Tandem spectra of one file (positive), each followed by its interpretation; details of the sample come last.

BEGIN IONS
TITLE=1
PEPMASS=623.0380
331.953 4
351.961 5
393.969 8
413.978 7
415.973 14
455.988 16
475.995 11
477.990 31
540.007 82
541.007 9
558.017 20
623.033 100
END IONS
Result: Reads as inorganic or metal-containing ion. A better scan would help confirm this. RT = 4.3 min

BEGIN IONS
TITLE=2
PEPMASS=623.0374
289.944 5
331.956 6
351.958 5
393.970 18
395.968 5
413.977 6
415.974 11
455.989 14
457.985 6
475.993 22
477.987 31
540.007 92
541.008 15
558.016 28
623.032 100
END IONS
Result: Reads as inorganic or metal-containing ion. A better scan would help confirm this. RT = 1.7 min

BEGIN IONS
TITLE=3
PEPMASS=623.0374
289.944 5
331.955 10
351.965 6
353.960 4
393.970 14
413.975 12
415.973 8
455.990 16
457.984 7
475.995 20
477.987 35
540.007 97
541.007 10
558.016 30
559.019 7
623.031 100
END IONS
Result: Reads as inorganic or metal-containing ion. A better scan would help confirm this. RT = 3.3 min

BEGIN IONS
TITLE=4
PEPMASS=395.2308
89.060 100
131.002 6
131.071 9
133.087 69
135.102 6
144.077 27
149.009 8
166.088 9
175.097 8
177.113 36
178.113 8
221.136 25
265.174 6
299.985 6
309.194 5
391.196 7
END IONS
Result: Probably not a sample metabolite as such: magnesium adduct ion, MgC18H33N3O5+. RT = 3.7 min

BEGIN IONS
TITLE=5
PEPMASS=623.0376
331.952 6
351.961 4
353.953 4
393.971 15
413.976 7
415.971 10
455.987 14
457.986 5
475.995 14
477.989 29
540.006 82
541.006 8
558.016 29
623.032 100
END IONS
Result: Reads as inorganic or metal-containing ion. A better scan would help confirm this. RT = 0.0 min

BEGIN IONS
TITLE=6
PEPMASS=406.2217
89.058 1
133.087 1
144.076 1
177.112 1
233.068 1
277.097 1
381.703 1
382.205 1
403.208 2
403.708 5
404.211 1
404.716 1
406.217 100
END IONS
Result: Tentative composition C22H32NO6+. The call may need more than this one scan. RT = 3.7 min

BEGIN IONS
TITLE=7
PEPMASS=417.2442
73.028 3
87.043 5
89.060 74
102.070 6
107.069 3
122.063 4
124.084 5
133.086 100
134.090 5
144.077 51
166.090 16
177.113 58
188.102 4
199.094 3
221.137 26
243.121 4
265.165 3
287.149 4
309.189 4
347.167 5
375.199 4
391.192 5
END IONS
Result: Probably not a sample metabolite as such: magnesium adduct ion, MgC13H37N4O9+. RT = 3.7 min

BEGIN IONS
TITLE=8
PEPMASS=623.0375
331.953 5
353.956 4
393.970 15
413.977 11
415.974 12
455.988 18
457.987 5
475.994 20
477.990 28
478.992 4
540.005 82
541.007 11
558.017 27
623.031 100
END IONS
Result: Reads as inorganic or metal-containing ion. A better scan would help confirm this. RT = 0.6 min

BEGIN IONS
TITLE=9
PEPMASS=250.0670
65.039 23 C5H5+ (C6H7N3O2S lost)
67.043 3
78.034 12 C5H4N+ (C6H8N2O2S lost)
80.048 8 C5H6N+ (C6H6N2O2S lost)
84.960 6
92.050 56 C6H6N+ (C5H6N2O2S lost)
93.047 14
94.053 7
95.060 32 C5H7N2+ (C6H5NO2S lost)
96.045 4
108.045 100 C6H6NO+ (C5H6N2OS lost)
109.048 4
110.061 8 C6H8NO+ (C5H4N2OS lost)
156.012 28 C6H6NO2S+ (C5H6N2 lost)
157.075 4
162.931 3
167.062 6 C8H11N2S+ (C3HNO2 lost)
169.076 3
182.097 3
183.080 7
184.087 50 C11H10N3+ (H2O2S lost)
185.089 6
END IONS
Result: Tentatively Sulfapyridine, Nc1ccc(S(=O)(=O)Nc2ccccn2)cc1 (C11H11N3O2S, [M+H]+). A better scan would help confirm this. RT = 1.5 min.
Candidates for C11H11N3O2S [M+H]+, with the chance of each: Sulfapyridine, Nc1ccc(S(=O)(=O)Nc2ccccn2)cc1: 55% | something else: 45%

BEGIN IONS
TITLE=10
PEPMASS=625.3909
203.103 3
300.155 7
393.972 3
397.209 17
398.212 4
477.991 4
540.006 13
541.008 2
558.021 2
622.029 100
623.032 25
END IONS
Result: Tentative composition C28H54N6NaO8+. This ion alone may not settle the call. Much of the strong signal is not assigned to this ion. RT = 2.9 min

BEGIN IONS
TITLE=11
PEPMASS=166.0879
77.039 22 C6H5+ (C3H7NO2 lost)
79.056 8
84.960 5
91.055 9 C7H7+ (C2H5NO2 lost)
93.071 7 C7H9+ (C2H3NO2 lost)
95.049 5 C6H7O+ (C3H5NO lost)
103.055 100 C8H7+ (CH5NO2 lost)
104.057 4
105.044 9
118.064 5 C8H8N+ (CH4O2 lost)
120.081 40 C8H10N+ (CH2O2 lost)
END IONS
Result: Tentatively Phenylalanine, NC(Cc1ccccc1)C(=O)O (C9H11NO2, [M+H]+). RT = 0.5 min.
Candidates for C9H11NO2 [M+H]+, with the chance of each: Phenylalanine, NC(Cc1ccccc1)C(=O)O: 67% | something else: 33%

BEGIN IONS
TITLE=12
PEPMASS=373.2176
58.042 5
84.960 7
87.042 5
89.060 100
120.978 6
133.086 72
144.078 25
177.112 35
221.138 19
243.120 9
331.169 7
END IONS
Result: Probably not a sample metabolite as such: magnesium adduct ion, MgC17H35NO4S+. RT = 3.6 min

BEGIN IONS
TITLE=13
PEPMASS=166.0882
77.039 30 C6H5+ (C3H7NO2 lost)
78.043 2
79.055 9 C6H7+ (C3H5NO2 lost)
91.054 22 C7H7+ (C2H5NO2 lost)
93.070 6 C7H9+ (C2H3NO2 lost)
95.049 7 C6H7O+ (C3H5NO lost)
102.046 5
103.054 100 C8H7+ (CH5NO2 lost)
104.057 7
105.045 9
118.065 5 C8H8N+ (CH4O2 lost)
119.073 4
120.081 38 C8H10N+ (CH2O2 lost)
121.084 3
END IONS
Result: Tentatively Phenylalanine, NC(Cc1ccccc1)C(=O)O (C9H11NO2, [M+H]+). RT = 0.5 min.
Candidates for C9H11NO2 [M+H]+, with the chance of each: Phenylalanine, NC(Cc1ccccc1)C(=O)O: 68% | something else: 32%

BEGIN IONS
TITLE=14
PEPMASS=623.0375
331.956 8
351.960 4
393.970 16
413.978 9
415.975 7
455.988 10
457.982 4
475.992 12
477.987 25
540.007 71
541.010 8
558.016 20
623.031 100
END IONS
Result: Reads as inorganic or metal-containing ion. A better scan would help confirm this. RT = 2.7 min

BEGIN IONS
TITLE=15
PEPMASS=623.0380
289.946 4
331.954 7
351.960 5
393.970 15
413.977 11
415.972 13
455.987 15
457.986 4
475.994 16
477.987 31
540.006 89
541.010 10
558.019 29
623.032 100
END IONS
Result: Reads as inorganic or metal-containing ion. A better scan would help confirm this. RT = 2.2 min

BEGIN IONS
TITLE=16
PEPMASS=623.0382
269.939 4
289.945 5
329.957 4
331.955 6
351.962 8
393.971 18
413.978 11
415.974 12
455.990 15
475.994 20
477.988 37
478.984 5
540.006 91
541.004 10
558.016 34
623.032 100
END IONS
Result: Reads as inorganic or metal-containing ion. A better scan would help confirm this. RT = 1.1 min

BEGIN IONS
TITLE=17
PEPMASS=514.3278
70.066 14 C4H8N+
84.080 3
86.097 24 C5H12N+
87.102 5
110.072 5 C5H8N3+
125.106 4
126.057 4
142.125 5
187.109 100
187.141 6
188.114 6
197.127 24 C10H17N2O2+
198.132 3
211.143 4 C11H19N2O2+
300.188 4
310.217 4
END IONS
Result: Tentative composition C24H44N5O7+. RT = 3.3 min

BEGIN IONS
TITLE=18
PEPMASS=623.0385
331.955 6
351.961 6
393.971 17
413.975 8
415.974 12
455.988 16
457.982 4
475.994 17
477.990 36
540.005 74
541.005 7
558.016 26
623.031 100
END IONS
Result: Reads as inorganic or metal-containing ion. A better scan would help confirm this. RT = 0.6 min

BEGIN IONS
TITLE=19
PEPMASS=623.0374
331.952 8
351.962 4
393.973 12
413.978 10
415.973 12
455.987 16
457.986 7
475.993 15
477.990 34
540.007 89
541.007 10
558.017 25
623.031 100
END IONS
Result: Reads as inorganic or metal-containing ion. A better scan would help confirm this. RT = 0.1 min

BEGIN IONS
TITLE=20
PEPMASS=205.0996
91.055 31 C7H7+ (C4H6N2O2 lost)
103.054 3
115.054 37 C9H7+ (C2H6N2O2 lost)
116.060 8
117.058 37
118.065 100 C8H8N+ (C3H5NO2 lost)
119.067 7
128.050 4
130.065 22 C9H8N+ (C2H5NO2 lost)
131.070 3
132.081 21 C9H10N+ (C2H3NO2 lost)
142.066 29 C10H8N+ (CH5NO2 lost)
143.073 52
144.080 24
146.060 24 C9H8NO+ (C2H5NO lost)
159.092 3
170.058 6 C11H8NO+ (H2O + NH3 lost)
188.071 2
END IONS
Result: Likely formula C11H12N2O2 ([M+H]+, ion C11H13N2O2+). RT = 0.9 min.
Candidates for C11H12N2O2 [M+H]+, with the chance of each: Tryptophan, NC(Cc1c[nH]c2ccccc12)C(=O)O: 16% | something else: 84%

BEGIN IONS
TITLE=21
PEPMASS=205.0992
84.960 4
91.055 37 C7H7+ (C4H6N2O2 lost)
103.053 6 C8H7+ (C3H6N2O2 lost)
105.070 5 C8H9+ (C3H4N2O2 lost)
115.054 46 C9H7+ (C2H6N2O2 lost)
116.059 11
117.058 37
118.065 100 C8H8N+ (C3H5NO2 lost)
119.069 6
130.066 21 C9H8N+ (C2H5NO2 lost)
132.080 22 C9H10N+ (C2H3NO2 lost)
140.052 4
142.066 21 C10H8N+ (CH5NO2 lost)
143.073 56
144.080 25
146.060 27 C9H8NO+ (C2H5NO lost)
155.059 4 C10H7N2+ (CH6O2 lost)
170.061 4 C11H8NO+ (H2O + NH3 lost)
END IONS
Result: Likely formula C11H12N2O2 ([M+H]+, ion C11H13N2O2+). RT = 0.9 min.
Candidates for C11H12N2O2 [M+H]+, with the chance of each: Tryptophan, NC(Cc1c[nH]c2ccccc12)C(=O)O: 16% | something else: 84%

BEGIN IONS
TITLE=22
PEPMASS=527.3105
87.046 6
89.060 74
90.063 6
117.091 5 C6H13O2+
124.081 4
131.069 3
133.086 100
134.089 6
144.077 86
166.090 55
177.113 55
178.117 5
188.104 32
199.094 4
210.116 16
221.139 26
232.130 5 C14H18NO2+
254.143 5
265.166 6
283.178 5 C18H23N2O+
287.146 3
309.191 4
END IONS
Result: Tentative composition C30H43N2O6+. This ion alone may not settle the call. RT = 4.0 min

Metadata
Sample origin: Homo sapiens
Instrument: maXis
Preparation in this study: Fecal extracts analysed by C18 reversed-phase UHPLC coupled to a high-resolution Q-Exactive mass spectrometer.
Run details: clinical group: ulcerative colitis; material: feces
Study: IBD Severity Part 2 Human Samples
Tags: Human, IBD, Fecal, Serum
